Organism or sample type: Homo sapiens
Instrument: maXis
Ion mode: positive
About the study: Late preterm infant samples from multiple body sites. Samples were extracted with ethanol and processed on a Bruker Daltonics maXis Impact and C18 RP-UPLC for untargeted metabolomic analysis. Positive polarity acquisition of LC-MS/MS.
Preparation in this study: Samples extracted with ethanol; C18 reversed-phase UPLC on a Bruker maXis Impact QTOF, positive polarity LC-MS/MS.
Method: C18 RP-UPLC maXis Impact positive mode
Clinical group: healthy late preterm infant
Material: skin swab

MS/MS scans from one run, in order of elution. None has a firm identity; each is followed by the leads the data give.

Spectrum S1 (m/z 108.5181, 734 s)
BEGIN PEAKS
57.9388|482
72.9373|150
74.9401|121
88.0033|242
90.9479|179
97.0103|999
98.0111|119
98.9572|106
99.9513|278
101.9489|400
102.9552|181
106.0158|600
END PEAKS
Likely inorganic or metal-containing ion. A better scan would help confirm this.

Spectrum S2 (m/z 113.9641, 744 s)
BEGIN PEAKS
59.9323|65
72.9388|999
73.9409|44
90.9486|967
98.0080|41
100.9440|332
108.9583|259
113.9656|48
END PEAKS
Likely inorganic or metal-containing ion.

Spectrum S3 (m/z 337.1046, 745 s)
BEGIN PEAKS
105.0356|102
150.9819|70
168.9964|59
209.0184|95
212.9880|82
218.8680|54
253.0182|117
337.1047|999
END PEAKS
Tentative composition C18H18NaO5+. A better scan would help confirm this.

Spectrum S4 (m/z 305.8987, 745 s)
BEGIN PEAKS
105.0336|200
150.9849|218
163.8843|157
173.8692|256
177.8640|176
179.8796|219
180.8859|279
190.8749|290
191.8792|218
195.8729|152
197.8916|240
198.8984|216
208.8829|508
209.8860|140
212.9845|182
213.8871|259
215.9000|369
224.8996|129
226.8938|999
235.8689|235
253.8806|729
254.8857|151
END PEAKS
Likely inorganic or metal-containing ion.

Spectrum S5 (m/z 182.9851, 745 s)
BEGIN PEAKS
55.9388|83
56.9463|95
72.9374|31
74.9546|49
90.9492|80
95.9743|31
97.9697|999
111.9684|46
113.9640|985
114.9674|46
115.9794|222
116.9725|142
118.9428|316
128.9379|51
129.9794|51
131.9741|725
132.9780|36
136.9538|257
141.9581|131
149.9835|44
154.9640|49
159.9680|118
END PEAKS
Likely inorganic or metal-containing ion.

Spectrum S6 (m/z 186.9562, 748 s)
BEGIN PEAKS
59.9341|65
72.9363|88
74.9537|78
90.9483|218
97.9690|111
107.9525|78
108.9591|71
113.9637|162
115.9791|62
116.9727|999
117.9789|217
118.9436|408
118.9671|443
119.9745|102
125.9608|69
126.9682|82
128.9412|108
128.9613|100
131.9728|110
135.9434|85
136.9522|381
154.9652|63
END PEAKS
Likely inorganic or metal-containing ion.

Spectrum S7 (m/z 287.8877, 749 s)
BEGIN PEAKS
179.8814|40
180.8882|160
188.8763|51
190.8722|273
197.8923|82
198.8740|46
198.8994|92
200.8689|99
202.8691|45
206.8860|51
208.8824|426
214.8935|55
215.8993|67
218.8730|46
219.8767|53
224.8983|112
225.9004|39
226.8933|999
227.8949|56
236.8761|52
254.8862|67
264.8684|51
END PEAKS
Likely inorganic or metal-containing ion.
